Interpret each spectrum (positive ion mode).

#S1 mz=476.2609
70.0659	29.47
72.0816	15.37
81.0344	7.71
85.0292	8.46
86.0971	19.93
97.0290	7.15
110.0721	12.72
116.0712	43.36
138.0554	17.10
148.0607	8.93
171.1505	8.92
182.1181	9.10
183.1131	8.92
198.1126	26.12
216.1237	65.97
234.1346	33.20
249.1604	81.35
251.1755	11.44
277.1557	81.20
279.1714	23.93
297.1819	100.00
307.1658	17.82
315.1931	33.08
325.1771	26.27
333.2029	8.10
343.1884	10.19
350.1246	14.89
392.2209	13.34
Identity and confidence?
Peaks explained: 297.1819 C15H25N2O4+, 249.1604 C14H21N2O2+, 216.1237 C10H18NO4+. C21H38N3O9+; most likely C21H37N3O9 as [M+H]+. No structure assigned. Observed at 6.2 min.
Ranked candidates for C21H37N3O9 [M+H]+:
  CC(C)C(NCC(=O)C(O)C(O)C(O)CO)C(=O)NC(C(=O)N1CCCC1C(=O)O)C(C)C (in silico) 11%
  something else 89%

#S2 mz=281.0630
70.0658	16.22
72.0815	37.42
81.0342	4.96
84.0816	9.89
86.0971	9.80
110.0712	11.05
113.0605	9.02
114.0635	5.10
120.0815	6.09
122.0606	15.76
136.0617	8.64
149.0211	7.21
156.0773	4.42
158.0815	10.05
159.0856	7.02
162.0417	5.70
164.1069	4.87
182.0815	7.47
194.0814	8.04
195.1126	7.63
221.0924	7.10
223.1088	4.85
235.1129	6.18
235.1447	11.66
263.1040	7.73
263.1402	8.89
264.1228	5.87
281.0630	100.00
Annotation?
Neutral losses: C5H8O4 to 149.0211. Fragments with one fitting formula: 110.0712 C5H8N3+, 72.0815 C4H10N+, 70.0658 C4H8N+. Observed at 6.2 min.

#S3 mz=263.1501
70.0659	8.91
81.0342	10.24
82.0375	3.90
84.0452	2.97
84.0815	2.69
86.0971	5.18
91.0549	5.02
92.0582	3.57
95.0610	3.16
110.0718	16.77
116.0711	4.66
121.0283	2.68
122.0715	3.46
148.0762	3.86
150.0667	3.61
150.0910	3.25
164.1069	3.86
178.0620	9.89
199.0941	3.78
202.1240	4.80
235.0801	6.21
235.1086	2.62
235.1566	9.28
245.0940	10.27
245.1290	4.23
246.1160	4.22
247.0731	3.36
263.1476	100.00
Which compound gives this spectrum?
Neutral losses: CO to 235.1566. Fragments with one fitting formula: 110.0718 C5H8N3+, 86.0971 C5H12N+, 70.0659 C4H8N+. Observed at 6.2 min.

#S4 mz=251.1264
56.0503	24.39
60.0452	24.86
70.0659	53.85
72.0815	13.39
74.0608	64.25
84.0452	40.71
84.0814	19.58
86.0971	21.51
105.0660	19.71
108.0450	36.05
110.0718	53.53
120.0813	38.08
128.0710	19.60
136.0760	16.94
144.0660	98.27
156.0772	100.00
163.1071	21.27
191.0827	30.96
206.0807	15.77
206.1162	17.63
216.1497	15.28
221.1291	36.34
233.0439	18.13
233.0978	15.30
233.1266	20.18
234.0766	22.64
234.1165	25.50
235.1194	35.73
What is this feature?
Fragments with one fitting formula: 156.0772 C6H10N3O2+, 74.0608 C3H8NO+, 70.0659 C4H8N+. Observed at 6.2 min.

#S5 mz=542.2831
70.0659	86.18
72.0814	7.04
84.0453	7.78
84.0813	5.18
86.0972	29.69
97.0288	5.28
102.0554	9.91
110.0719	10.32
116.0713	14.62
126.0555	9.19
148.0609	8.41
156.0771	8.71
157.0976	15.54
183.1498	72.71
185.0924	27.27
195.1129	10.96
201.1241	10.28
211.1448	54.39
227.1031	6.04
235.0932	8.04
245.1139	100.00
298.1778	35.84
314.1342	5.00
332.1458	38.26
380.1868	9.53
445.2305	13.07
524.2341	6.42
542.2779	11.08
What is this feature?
Fragments with one fitting formula: 157.0976 C7H13N2O2+, 86.0972 C5H12N+, 70.0659 C4H8N+. Tentative formulas, best first: C27H41N3NaO7+ 0.11. Observed at 6.2 min.

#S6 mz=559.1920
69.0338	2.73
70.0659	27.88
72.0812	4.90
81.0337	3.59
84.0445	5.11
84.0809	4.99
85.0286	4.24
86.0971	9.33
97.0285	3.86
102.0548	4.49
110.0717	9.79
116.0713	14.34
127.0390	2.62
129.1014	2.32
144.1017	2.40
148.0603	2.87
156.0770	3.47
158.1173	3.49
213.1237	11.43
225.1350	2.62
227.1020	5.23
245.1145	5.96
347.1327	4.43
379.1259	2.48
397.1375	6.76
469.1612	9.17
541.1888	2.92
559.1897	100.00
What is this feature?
Fragments with one fitting formula: 116.0713 C5H10NO2+, 110.0717 C5H8N3+, 70.0659 C4H8N+. Observed at 6.2 min.

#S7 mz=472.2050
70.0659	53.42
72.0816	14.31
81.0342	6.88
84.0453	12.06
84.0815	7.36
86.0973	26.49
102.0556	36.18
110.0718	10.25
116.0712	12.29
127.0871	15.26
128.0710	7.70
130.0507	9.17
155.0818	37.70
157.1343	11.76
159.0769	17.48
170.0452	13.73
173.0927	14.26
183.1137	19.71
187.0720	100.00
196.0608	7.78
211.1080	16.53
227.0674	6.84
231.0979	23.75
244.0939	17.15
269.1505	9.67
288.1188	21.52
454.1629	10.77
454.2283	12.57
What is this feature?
Fragments with one fitting formula: 155.0818 C7H11N2O2+, 102.0556 C4H8NO2+, 70.0659 C4H8N+. Tentative formulas, best first: C22H31N3NaO7+ 0.14. Observed at 6.2 min.

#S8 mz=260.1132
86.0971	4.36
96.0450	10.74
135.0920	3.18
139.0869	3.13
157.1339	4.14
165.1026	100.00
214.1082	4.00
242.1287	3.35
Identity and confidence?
Best ion formula, uncertain: C11H18NO6+. Another ion of the same compound would help confirm this. Some main peaks are unassigned, so the spectrum may be mixed. Observed at 6.2 min.

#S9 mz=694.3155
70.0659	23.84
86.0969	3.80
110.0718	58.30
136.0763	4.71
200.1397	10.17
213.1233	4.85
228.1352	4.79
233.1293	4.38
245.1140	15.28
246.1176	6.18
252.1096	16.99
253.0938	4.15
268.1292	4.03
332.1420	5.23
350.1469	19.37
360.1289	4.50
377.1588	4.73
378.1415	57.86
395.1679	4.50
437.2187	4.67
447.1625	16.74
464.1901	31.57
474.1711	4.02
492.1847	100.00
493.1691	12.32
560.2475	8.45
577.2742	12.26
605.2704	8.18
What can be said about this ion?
Fragments with one fitting formula: 110.0718 C5H8N3+, 70.0659 C4H8N+. Observed at 6.2 min.

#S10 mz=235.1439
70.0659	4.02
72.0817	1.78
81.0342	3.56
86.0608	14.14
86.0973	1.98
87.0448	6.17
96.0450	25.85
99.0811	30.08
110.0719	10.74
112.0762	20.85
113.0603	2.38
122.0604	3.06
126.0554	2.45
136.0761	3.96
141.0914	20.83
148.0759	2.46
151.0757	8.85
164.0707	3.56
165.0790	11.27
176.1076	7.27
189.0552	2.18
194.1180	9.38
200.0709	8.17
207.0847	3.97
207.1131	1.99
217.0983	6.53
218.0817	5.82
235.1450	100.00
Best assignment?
Fragments with one fitting formula: 112.0762 C6H10NO+, 99.0811 C6H11O+, 96.0450 C5H6NO+. Tentative formulas, best first: C13H19N2O2+ 0.47. Observed at 6.2 min.

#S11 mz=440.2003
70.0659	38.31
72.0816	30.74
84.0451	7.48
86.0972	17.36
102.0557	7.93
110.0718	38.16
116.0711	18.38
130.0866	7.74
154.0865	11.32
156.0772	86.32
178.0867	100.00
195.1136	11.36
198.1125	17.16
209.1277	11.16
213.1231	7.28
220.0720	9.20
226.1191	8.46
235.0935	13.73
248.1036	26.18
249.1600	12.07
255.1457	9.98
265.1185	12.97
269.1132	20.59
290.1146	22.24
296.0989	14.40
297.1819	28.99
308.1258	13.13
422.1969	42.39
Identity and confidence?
Fragments with one fitting formula: 156.0772 C6H10N3O2+, 110.0718 C5H8N3+, 70.0659 C4H8N+. Observed at 6.2 min.

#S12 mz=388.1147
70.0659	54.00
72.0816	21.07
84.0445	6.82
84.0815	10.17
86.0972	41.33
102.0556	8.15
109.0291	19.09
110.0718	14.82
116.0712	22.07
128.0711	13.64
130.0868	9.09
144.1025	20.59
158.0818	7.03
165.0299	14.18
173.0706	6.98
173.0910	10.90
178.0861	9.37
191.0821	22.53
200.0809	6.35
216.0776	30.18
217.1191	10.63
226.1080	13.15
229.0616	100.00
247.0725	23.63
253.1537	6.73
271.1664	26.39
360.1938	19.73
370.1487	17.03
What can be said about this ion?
Fragments with one fitting formula: 116.0712 C5H10NO2+, 86.0972 C5H12N+, 70.0659 C4H8N+. Tentative formulas, best first: C13H23N3NaO7S+ 0.23. Observed at 6.2 min.

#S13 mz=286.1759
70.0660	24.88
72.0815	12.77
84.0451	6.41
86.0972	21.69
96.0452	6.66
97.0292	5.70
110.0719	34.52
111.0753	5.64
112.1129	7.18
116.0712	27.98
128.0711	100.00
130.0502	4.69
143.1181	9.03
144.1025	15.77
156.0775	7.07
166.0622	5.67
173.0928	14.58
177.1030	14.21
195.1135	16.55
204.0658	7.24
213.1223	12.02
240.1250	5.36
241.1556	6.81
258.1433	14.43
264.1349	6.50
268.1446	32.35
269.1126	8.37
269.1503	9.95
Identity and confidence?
Neutral losses: C3H9NO2 to 195.1135. C13H24N3O4+; most likely C13H23N3O4 as [M+H]+. No structure assigned. Observed at 6.2 min.
Ranked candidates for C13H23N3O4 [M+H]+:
  CC(C)CC(N)C(=O)NCC(=O)N1CCCC1C(=O)O 19%
  Leu-Pro-Gly, CC(C)CC(N)C(=O)N1CCCC1C(=O)NCC(=O)O 5%
  CCC(C)C1NC(=O)COC(=O)C(CCCN)NC1=O (in silico) 3%
  something else 73%

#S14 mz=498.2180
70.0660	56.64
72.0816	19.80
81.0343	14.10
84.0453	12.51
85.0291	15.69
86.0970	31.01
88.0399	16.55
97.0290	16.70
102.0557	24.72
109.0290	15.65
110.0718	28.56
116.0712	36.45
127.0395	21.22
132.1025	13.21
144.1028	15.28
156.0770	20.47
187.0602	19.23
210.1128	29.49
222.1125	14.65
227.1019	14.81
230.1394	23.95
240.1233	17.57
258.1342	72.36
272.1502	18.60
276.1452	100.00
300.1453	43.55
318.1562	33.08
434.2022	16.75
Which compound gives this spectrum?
Neutral losses: C6H12O6 to 318.1562. Fragments: 276.1452 C12H22NO6+, 258.1342 C12H20NO5+. Best ion formula, uncertain: C20H36NO13+. Observed at 6.2 min.

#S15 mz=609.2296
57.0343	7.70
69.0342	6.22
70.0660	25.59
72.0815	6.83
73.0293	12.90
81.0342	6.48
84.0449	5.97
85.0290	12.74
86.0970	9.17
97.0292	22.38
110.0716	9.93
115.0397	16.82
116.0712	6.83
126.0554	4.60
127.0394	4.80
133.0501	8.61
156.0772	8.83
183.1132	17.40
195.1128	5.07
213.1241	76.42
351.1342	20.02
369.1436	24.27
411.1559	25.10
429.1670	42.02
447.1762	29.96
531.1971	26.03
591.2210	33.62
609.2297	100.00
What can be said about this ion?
Neutral losses: H2O to 591.2210, C6H12O6 to 429.1670. Fragments with one fitting formula: 115.0397 C5H7O3+, 97.0292 C5H5O2+, 70.0660 C4H8N+. Tentative formulas, best first: C28H37N2O13+ 0.40. Observed at 6.2 min.

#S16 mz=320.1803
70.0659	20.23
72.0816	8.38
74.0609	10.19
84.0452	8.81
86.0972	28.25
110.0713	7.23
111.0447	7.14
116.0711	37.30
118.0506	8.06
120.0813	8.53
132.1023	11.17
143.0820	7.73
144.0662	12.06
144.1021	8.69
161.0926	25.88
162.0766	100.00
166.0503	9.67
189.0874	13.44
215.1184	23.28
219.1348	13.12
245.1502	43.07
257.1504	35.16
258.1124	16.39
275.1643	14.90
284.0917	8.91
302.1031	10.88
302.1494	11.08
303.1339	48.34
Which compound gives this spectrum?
Neutral losses: C2H5NO2 to 245.1502. Fragments with one fitting formula: 161.0926 C6H13N2O3+, 116.0711 C5H10NO2+, 86.0972 C5H12N+. Observed at 6.2 min.

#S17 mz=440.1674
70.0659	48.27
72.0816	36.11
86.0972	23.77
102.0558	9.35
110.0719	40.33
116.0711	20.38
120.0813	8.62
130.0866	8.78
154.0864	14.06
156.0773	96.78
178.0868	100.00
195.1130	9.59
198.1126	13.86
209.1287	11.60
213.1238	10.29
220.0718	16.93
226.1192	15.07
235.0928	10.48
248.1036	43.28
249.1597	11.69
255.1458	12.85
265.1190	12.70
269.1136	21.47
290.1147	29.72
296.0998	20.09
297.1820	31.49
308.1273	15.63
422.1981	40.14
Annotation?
Neutral losses: C5H8O4 to 308.1273. Fragments with one fitting formula: 156.0773 C6H10N3O2+, 110.0719 C5H8N3+, 70.0659 C4H8N+. Observed at 6.2 min.

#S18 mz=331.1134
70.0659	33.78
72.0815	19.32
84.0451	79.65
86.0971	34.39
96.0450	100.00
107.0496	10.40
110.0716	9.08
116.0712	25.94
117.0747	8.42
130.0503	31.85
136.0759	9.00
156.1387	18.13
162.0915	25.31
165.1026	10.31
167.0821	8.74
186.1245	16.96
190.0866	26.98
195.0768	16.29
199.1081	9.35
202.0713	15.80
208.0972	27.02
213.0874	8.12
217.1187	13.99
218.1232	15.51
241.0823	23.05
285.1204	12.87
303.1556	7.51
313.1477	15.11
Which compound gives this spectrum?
Neutral losses: C5H7NO3 to 202.0713. Fragments with one fitting formula: 96.0450 C5H6NO+, 86.0971 C5H12N+, 84.0451 C4H6NO+. Tentative formulas, best first: C13H19N2O8+ 0.86. If right, neutral C13H18N2O8, [M+H]+. Observed at 6.2 min.

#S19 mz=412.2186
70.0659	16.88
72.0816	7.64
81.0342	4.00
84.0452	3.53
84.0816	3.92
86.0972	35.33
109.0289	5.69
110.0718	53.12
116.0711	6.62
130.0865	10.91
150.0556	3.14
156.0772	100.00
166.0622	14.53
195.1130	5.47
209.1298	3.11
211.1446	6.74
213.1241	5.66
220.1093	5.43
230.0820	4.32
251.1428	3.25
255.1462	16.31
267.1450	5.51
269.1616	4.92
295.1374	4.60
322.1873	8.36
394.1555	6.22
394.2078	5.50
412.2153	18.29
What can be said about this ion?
Assigned ions: 255.1462 C11H19N4O3+, 166.0622 C7H8N3O2+, 156.0772 C6H10N3O2+, 110.0718 C5H8N3+, 86.0972 C5H12N+, 70.0659 C4H8N+. C18H30N5O6+; most likely C18H29N5O6 as [M+H]+. No structure assigned. Observed at 6.2 min.

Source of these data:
Source given for the study: cereal vinegar sediment (food)
Instrument: Q Exactive HF-X
Preparation in this study: 100 mg sediment extracted with 80% methanol containing 2-chlorophenylalanine, bead grinding, ultrasonication, centrifugation, 0.22 um filtration. Vanquish UHPLC, HSS T3 column, Q Exactive HF-X, positive mode, DDA HCD.
Method: positive mode, HSS T3, Q Exactive HF-X
Material: cereal vinegar sediment
Extract: 80% methanol
Project: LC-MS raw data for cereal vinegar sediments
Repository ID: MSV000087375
